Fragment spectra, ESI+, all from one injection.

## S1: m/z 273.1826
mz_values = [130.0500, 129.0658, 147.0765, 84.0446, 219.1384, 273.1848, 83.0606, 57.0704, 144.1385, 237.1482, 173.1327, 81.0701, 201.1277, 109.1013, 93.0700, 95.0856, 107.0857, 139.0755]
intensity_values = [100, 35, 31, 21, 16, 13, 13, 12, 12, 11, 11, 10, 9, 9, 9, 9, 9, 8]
assignment = ["C5H8NO3+", "C5H9N2O2+", "C5H11N2O3+", "C4H6NO+", "", "", "C4H7N2+", "C4H9+", "C8H18NO+", "", "", "C6H9+", "", "C8H13+", "C7H9+", "C7H11+", "C8H11+", "C8H11O2+"]
Likely N-octanoylglutamine, CCCCCCCC(=O)NC(CCC(N)=O)C(=O)O (C13H24N2O4, [M+H]+). Likely class: Carboxylic acids and derivatives. Confidence 0.72. Eluted at 188 s.
Possible structures for C13H24N2O4 [M+H]+ (probability): N-octanoylglutamine, CCCCCCCC(=O)NC(CCC(N)=O)C(=O)O (0.72); not listed (0.28)

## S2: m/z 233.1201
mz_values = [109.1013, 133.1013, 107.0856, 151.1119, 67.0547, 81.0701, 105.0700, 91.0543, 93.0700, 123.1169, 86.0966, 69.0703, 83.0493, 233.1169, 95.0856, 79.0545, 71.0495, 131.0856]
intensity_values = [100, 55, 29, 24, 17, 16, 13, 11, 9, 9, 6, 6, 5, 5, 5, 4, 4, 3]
assignment = ["C8H13+", "C10H13+", "C8H11+", "C10H15O+ loss of CH6O2S", "C5H7+", "C6H9+", "C8H9+", "C7H7+", "C7H9+", "C9H15+", "", "C5H9+", "C5H7O+", "", "C7H11+", "C6H7+", "", ""]
Best ion formula, uncertain: C11H21O3S+. This spectrum alone may not be enough to confirm it. Confidence 0.62. Eluted at 188 s.

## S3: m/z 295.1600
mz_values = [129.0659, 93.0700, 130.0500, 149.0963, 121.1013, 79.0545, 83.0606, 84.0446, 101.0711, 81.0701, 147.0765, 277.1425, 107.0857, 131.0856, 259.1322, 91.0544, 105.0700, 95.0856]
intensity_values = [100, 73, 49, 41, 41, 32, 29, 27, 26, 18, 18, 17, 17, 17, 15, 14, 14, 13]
Fragments with one fitting formula: 147.0765 C5H11N2O3+, 130.0500 C5H8NO3+, 129.0659 C5H9N2O2+, 101.0711 C4H9N2O+, 95.0856 C7H11+, 93.0700 C7H9+, 91.0544 C7H7+, 84.0446 C4H6NO+, 83.0606 C4H7N2+, 81.0701 C6H9+, 79.0545 C6H7+. Possible markers: 84.0446 (glutamate or glutamine fragment). Eluted at 189 s.

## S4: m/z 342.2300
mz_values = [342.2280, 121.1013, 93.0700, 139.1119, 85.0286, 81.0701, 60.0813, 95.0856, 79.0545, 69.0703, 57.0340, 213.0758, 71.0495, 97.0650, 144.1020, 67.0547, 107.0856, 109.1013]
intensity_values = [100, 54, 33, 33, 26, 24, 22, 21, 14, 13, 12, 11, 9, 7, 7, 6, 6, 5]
Fragments with one fitting formula: 121.1013 C9H13+, 109.1013 C8H13+, 107.0856 C8H11+, 97.0650 C6H9O+, 95.0856 C7H11+, 93.0700 C7H9+, 85.0286 C4H5O2+, 81.0701 C6H9+, 79.0545 C6H7+, 71.0495 C4H7O+, 69.0703 C5H9+, 67.0547 C5H7+, 60.0813 C3H10N+, 57.0340 C3H5O+. Possible markers: 85.0286 (the acylcarnitine marker). Eluted at 189 s.

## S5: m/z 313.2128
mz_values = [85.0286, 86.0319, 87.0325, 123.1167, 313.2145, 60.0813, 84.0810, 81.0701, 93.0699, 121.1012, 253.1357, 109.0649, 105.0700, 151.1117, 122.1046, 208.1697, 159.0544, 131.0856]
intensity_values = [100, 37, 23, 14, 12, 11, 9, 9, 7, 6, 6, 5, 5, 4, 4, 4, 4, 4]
assignment = ["C4H5O2+", "", "", "C9H15+", "precursor", "C3H10N+", "C5H10N+", "C6H9+", "C7H9+", "C9H13+", "", "C7H9O+", "C8H9+", "C10H15O+", "", "", "", ""]
Best ion formula, uncertain: C16H29N2O4+. A better scan would help confirm this. Confidence 0.68. Eluted at 189 s.

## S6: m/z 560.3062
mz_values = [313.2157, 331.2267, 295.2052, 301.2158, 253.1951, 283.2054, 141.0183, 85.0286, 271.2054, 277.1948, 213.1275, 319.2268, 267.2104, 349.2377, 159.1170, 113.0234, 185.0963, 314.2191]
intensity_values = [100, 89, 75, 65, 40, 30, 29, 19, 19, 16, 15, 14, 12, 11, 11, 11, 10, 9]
assignment = ["", "C21H31O3+", "C21H27O+", "C20H29O2+", "C19H25+", "C20H27O+", "C6H5O4+", "C4H5O2+", "C19H27O+", "C21H25+", "C15H17O+", "C20H31O3+", "C20H27+", "C21H33O4+", "C12H15+", "C5H5O3+", "C13H13O+", ""]
C27H46NO11+; most likely C27H42O11 as [M+NH4]+. No structure assigned. Likely class: Steroids and steroid derivatives. Confidence 0.91. Eluted at 191 s.
Possible structures for C27H42O11 [M+NH4]+ (probability): CC12CCC(OC3OC(C(=O)O)C(O)C(O)C3O)CC1CCC1C2C(O)CC2(C)C1CCC2(O)C(=O)CO (0.12); Cortolone-3-glucuronide, CC12CC(OC3OC(C(=O)O)C(O)C(O)C3O)CCC1CCC1C2C(=O)CC2(C)C1CCC2(O)C(O)CO (0.09); not listed (0.79)

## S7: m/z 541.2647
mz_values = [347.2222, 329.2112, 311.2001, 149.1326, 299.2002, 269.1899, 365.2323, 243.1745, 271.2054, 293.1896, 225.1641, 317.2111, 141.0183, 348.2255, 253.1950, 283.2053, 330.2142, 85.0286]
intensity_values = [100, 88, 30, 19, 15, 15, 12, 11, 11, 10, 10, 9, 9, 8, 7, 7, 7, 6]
assignment = ["C21H31O4+", "C21H29O3+", "C21H27O2+", "C11H17+", "C20H27O2+", "C19H25O+", "C21H33O5+", "C17H23O+", "C19H27O+", "C21H25O+", "C17H21+", "C20H29O3+", "C6H5O4+", "", "C19H25+", "C20H27O+", "", "C4H5O2+"]
[M+H]+ of C27H40O11; a weak lead is CC12CCC(OC3OC(C(=O)O)C(O)C(O)C3O)CC1CCC1C2C(=O)CC2(C)C1CCC2(O)C(=O)CO or something close to it. Likely class: Steroids and steroid derivatives. Confidence 0.52. Eluted at 193 s.
Possible structures for C27H40O11 [M+H]+ (probability): CC12CCC(OC3OC(C(=O)O)C(O)C(O)C3O)CC1CCC1C2C(=O)CC2(C)C1CCC2(O)C(=O)CO (0.33); CC12CCC(O)CC1CCC1C2C(=O)CC2(C)C1CCC2(O)C(=O)COC1OC(C(=O)O)C(O)C(O)C1O (0.23); not listed (0.44)

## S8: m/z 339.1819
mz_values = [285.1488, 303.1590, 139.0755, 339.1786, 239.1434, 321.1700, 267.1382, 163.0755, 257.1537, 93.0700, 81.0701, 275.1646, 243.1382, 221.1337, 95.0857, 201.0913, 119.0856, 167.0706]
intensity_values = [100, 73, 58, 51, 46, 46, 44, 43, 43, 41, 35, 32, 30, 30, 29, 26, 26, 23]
assignment = ["C18H21O3+ loss of 3 H2O", "C18H23O4+ loss of 2 H2O", "C8H11O2+", "precursor", "C17H19O+", "C18H25O5+ loss of H2O", "C18H19O2+ loss of H8O4", "C10H11O2+", "C17H21O2+ loss of CH6O4", "C7H9+", "C6H9+", "C17H23O3+ loss of CH2O2 + H2O", "C16H19O2+ loss of C2H8O4", "C17H17+", "C7H11+", "", "C9H11+", "C9H11O3+"]
C18H27O6+; most likely C18H26O6 as [M+H]+. No structure assigned. Confidence 0.87. Eluted at 193 s.

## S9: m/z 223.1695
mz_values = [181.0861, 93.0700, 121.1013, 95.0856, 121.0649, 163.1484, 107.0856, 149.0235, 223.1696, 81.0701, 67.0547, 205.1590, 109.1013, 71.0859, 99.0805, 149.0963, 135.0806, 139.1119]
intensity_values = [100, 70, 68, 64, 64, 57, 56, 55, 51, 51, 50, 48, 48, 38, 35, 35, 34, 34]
assignment = ["", "C7H9+", "C9H13+", "C7H11+", "C8H9O+", "C12H19+ loss of C2H4O2", "C8H11+", "", "precursor", "C6H9+", "C5H7+", "C14H21O+ loss of H2O", "C8H13+", "C5H11+", "C6H11O+", "C10H13O+ loss of C4H10O", "C9H11O+ loss of C5H12O", "C9H15O+ loss of C5H8O"]
Composition C14H23O2+; not identified further. Confidence 1.00. Eluted at 193 s.

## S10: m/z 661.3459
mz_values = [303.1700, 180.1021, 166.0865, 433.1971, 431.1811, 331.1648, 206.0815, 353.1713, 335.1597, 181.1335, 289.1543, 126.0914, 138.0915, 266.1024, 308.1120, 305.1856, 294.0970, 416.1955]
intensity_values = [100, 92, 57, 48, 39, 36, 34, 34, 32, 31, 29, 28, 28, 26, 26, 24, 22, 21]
assignment = ["C17H23N2O3+", "C10H14NO2+", "C9H12NO2+", "C22H29N2O7+", "C22H27N2O7+", "C18H23N2O4+", "C11H12NO3+", "C17H25N2O6+", "C17H23N2O5+", "C10H17N2O+", "C16H21N2O3+", "C7H12NO+", "C8H12NO+", "C13H16NO5+", "", "C17H25N2O3+", "C14H16NO6+", "C22H28N2O6+•"]
Best ion formula, uncertain: C33H49N4O10+. Confidence 0.50. Eluted at 194 s.

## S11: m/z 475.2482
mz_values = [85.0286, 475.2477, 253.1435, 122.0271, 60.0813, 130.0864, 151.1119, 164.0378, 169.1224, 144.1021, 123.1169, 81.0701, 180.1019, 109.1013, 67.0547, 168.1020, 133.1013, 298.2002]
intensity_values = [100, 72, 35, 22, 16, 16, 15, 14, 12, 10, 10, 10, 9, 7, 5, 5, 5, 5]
assignment = ["C4H5O2+", "precursor", "C14H21O4+", "C3H8NO2S+", "C3H10N+", "C6H12NO2+", "C10H15O+", "C5H10NO3S+", "C10H17O2+", "C7H14NO2+", "C9H15+", "C6H9+", "C10H14NO2+", "C8H13+", "C5H7+", "C9H14NO2+", "C10H13+", "C16H28NO4+"]
C22H39N2O7S+; most likely C22H38N2O7S as [M+H]+. No structure assigned. Confidence 0.78. Eluted at 194 s.
Possible structures for C22H38N2O7S [M+H]+ (probability): CCCCCC=CC(CC(=O)OC(CC(=O)[O-])C[N+](C)(C)C)SCC(NC(C)=O)C(=O)O (in silico) (0.11); CCCCCC=CC(CC(=O)OC(CCC(=O)[O-])[N+](C)(C)C)SCC(NC(C)=O)C(=O)O (in silico) (0.05); not listed (0.84)

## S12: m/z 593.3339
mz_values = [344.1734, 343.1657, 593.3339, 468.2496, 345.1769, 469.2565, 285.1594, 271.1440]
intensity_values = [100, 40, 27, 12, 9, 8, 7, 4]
assignment = ["C19H24N2O4+•", "C19H23N2O4+", "precursor", "C26H34N3O5+", "", "", "C17H21N2O2+", ""]
C33H45N4O6+; most likely C33H44N4O6 as [M+H]+. No structure assigned. Likely class: Tetrapyrroles and derivatives. Confidence 0.74. Eluted at 195 s.
Possible structures for C33H44N4O6 [M+H]+ (probability): CCC1=C(C)C(Cc2[nH]c(C=C3N=C(CC4NC(=O)C(C)C4CC)C(C)=C3CCC(=O)O)c(CCC(=O)O)c2C)NC1=O (in silico) (0.16); not listed (0.84)

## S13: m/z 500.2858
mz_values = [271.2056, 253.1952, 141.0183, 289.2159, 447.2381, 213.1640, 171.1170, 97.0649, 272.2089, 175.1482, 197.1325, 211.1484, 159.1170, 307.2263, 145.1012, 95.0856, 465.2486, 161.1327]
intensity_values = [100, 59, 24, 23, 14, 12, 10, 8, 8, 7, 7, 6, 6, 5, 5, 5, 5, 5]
assignment = ["C19H27O+", "C19H25+", "C6H5O4+", "C19H29O2+", "C25H35O7+ loss of 2 H2O + NH3", "C16H21+", "C13H15+", "C6H9O+", "", "C13H19+", "C15H17+", "C16H19+", "C12H15+", "C19H31O3+", "C11H13+", "C7H11+", "C25H37O8+ loss of H2O + NH3", "C12H17+"]
[M+NH4]+ of C25H38O9; a weak lead is 11-beta-hydroxyandrosterone-3-glucuronide, CC12CC(O)C3C(CCC4CC(OC5OC(C(=O)O)C(O)C(O)C5O)CCC43C)C1CCC2=O or something close to it. Confidence 0.51. Eluted at 196 s.
Possible structures for C25H38O9 [M+NH4]+ (probability): 11-beta-hydroxyandrosterone-3-glucuronide, CC12CC(O)C3C(CCC4CC(OC5OC(C(=O)O)C(O)C(O)C5O)CCC43C)C1CCC2=O (0.41); CC12CCC3C(CCC4CC(OC5OC(C(=O)O)C(O)C(O)C5O)CC(O)C43C)C1CCC2=O (0.07); not listed (0.52)

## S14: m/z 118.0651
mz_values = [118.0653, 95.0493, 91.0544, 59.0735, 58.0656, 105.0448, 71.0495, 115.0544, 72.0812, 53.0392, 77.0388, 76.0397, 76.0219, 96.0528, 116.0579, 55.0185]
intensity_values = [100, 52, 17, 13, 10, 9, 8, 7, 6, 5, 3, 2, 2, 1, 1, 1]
Composition C8H8N+; not identified further. Eluted at 197 s.

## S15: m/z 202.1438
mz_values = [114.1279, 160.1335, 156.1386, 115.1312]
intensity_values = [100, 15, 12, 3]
assignment = ["C7H16N+ loss of C3H4O3", "C8H18NO2+ loss of C2H2O", "C9H18NO+ loss of CH2O2", ""]
Likely N-Acetylaminooctanoic acid, CCCCCCC(NC(C)=O)C(=O)O (C10H19NO3, [M+H]+). Likely class: Carboxylic acids and derivatives. Confidence 0.73. Eluted at 197 s.
Possible structures for C10H19NO3 [M+H]+ (probability): N-Acetylaminooctanoic acid, CCCCCCC(NC(C)=O)C(=O)O (0.73); not listed (0.27)

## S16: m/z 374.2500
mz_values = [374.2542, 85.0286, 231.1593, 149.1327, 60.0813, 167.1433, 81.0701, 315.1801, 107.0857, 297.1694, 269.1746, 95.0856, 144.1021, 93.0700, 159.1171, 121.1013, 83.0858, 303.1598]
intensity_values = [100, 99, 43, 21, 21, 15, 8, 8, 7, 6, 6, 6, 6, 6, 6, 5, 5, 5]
Fragments with one fitting formula: 167.1433 C11H19O+, 159.1171 C12H15+, 149.1327 C11H17+, 144.1021 C7H14NO2+, 121.1013 C9H13+, 107.0857 C8H11+, 95.0856 C7H11+, 93.0700 C7H9+, 85.0286 C4H5O2+, 81.0701 C6H9+, 60.0813 C3H10N+. Possible markers: 85.0286 (the acylcarnitine marker). Eluted at 197 s.

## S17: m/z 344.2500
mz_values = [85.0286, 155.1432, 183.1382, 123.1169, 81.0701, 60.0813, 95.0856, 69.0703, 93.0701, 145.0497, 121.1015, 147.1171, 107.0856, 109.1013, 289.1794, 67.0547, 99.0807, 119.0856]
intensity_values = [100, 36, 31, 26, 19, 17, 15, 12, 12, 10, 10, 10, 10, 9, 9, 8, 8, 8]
Fragments with one fitting formula: 123.1169 C9H15+, 121.1015 C9H13+, 119.0856 C9H11+, 109.1013 C8H13+, 107.0856 C8H11+, 99.0807 C6H11O+, 95.0856 C7H11+, 93.0701 C7H9+, 85.0286 C4H5O2+, 81.0701 C6H9+, 69.0703 C5H9+, 67.0547 C5H7+, 60.0813 C3H10N+. Possible markers: 85.0286 (the acylcarnitine marker). Eluted at 197 s.

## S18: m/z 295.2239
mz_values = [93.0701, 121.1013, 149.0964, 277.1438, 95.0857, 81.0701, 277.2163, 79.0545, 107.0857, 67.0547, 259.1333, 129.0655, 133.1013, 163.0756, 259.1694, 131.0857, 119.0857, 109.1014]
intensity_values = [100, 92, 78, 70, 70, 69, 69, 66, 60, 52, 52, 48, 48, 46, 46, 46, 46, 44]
Fragments with one fitting formula: 95.0857 C7H11+, 93.0701 C7H9+, 81.0701 C6H9+, 79.0545 C6H7+, 67.0547 C5H7+. Eluted at 199 s.

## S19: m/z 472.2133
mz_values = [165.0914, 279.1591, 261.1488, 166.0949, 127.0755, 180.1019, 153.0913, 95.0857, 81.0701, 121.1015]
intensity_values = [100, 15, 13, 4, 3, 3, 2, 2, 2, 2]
Formula candidates: C29H30NO5+ 0.32; C17H34N3O12+ 0.28. Eluted at 199 s.

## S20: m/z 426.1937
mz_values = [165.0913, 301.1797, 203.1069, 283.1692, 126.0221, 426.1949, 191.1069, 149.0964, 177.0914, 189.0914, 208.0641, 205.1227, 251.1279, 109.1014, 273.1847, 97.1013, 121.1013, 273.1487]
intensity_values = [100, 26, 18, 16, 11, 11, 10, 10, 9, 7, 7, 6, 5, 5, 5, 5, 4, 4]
assignment = ["C10H13O2+", "C19H25O3+", "C13H15O2+", "C19H23O2+", "C2H8NO3S+", "precursor", "C12H15O2+", "C10H13O+", "C11H13O2+", "C12H13O2+", "C7H14NO4S+", "C13H17O2+", "C14H19O4+", "C8H13+", "C18H25O2+", "C7H13+", "C9H13+", "C17H21O3+"]
C21H32NO6S+; most likely C21H31NO6S as [M+H]+. No structure assigned. Confidence 0.82. Eluted at 199 s.

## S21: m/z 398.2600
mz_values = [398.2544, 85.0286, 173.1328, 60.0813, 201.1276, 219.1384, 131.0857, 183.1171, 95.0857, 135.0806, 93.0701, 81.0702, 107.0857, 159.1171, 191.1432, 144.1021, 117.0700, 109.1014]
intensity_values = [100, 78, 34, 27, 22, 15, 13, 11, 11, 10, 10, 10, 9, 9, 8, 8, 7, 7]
Fragments with one fitting formula: 173.1328 C13H17+, 159.1171 C12H15+, 144.1021 C7H14NO2+, 131.0857 C10H11+, 117.0700 C9H9+, 109.1014 C8H13+, 107.0857 C8H11+, 95.0857 C7H11+, 93.0701 C7H9+, 85.0286 C4H5O2+, 81.0702 C6H9+, 60.0813 C3H10N+. Possible markers: 85.0286 (the acylcarnitine marker). Eluted at 200 s.

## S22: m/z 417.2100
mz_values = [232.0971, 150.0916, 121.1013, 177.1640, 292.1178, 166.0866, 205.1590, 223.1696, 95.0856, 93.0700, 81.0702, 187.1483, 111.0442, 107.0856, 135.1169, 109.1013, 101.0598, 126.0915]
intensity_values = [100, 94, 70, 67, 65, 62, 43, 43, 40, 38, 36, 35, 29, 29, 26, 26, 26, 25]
assignment = ["", "", "C9H13+", "C13H21+", "", "", "C14H21O+", "C14H23O2+", "C7H11+", "C7H9+", "C6H9+", "C14H19+", "C6H7O2+", "C8H11+", "C10H15+", "C8H13+", "C5H9O2+", ""]
Best ion formula, uncertain: C20H33O9+. A better scan would help confirm this. Confidence 0.61. Eluted at 202 s.

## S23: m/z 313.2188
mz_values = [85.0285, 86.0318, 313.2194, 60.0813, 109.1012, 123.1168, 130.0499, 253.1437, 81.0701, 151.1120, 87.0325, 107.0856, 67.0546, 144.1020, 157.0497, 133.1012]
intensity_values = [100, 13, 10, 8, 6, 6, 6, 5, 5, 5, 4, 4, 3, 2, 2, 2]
Fragments with one fitting formula: 151.1120 C10H15O+, 123.1168 C9H15+, 109.1012 C8H13+, 85.0285 C4H5O2+, 81.0701 C6H9+, 60.0813 C3H10N+. Possible markers: 85.0285 (the acylcarnitine marker). Eluted at 202 s.

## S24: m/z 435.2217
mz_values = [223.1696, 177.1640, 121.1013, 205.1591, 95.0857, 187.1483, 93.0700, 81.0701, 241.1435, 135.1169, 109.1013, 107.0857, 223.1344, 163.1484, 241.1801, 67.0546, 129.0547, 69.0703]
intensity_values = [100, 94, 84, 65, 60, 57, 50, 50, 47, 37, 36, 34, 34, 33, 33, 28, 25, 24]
Formula candidates: C20H35O10+ 0.78. Top candidate: [M+H]+ of C20H34O10. Under C20H35O10+: peaks explained: 241.1801 C14H25O3+, 241.1435 C13H21O4+, 223.1696 C14H23O2+, 205.1591 C14H21O+, 187.1483 C14H19+, 177.1640 C13H21+, 163.1484 C12H19+, 135.1169 C10H15+, 129.0547 C6H9O3+, 121.1013 C9H13+, 109.1013 C8H13+, 107.0857 C8H11+, 95.0857 C7H11+, 93.0700 C7H9+, 81.0701 C6H9+, 69.0703 C5H9+, 67.0546 C5H7+. Eluted at 203 s.

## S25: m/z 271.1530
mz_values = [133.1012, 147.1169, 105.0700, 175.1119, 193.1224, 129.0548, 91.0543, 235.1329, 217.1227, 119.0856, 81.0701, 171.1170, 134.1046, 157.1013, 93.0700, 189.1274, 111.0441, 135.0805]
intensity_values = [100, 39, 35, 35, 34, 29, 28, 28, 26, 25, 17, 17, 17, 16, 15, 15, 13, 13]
assignment = ["C10H13+", "C11H15+", "C8H9+", "C12H15O+ loss of C2H8O4", "C12H17O2+ loss of C2H6O3", "C6H9O3+", "C7H7+", "C14H19O3+ loss of 2 H2O", "C14H17O2+ loss of 3 H2O", "C9H11+", "C6H9+", "C13H15+", "", "C12H13+", "C7H9+", "C13H17O+ loss of CH6O4", "C6H7O2+", "C9H11O+"]
C14H23O5+; most likely C14H22O5 as [M+H]+. No structure assigned. Confidence 0.76. Eluted at 203 s.

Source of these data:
Source: Homo sapiens
Acquired on: Q Exactive
Sample metadata: clinical group: healthy; extract: methanol; material: urine; method: C18 positive ESI, Q Exactive
Study: Amerindians UrbanizationGradient
